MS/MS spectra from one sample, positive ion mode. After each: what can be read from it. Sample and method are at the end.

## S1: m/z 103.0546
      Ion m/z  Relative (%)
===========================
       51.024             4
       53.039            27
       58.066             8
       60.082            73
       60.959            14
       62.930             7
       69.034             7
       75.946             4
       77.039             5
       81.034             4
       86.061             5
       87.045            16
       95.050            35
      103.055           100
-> Ion formula C8H7+; adduct and structure open. Much of the strong signal is not assigned to this ion. CE 27.5.

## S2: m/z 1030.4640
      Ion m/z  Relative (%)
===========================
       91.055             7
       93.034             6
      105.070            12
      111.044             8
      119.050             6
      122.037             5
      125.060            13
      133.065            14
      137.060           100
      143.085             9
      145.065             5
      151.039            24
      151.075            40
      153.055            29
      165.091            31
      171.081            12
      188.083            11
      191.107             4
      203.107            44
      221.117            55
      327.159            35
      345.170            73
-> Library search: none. No formula scored well. Fragments with one fitting formula: 153.055 C8H9O3+, 143.085 C11H11+, 125.060 C7H9O2+, 111.044 C6H7O2+, 105.070 C8H9+, 93.034 C6H5O+, 91.055 C7H7+. CE 27.5.

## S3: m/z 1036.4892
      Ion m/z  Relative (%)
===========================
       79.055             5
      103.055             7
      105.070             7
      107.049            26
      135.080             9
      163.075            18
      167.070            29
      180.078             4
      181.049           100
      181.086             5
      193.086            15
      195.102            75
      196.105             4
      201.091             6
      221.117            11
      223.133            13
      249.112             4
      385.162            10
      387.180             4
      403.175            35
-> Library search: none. No formula scored well. Fragments with one fitting formula: 135.080 C9H11O+, 107.049 C7H7O+, 105.070 C8H9+, 103.055 C8H7+. CE 27.5.

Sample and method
Species named by the depositors: Callistemon rigidus
Mass spectrometer: Q Exactive
Title: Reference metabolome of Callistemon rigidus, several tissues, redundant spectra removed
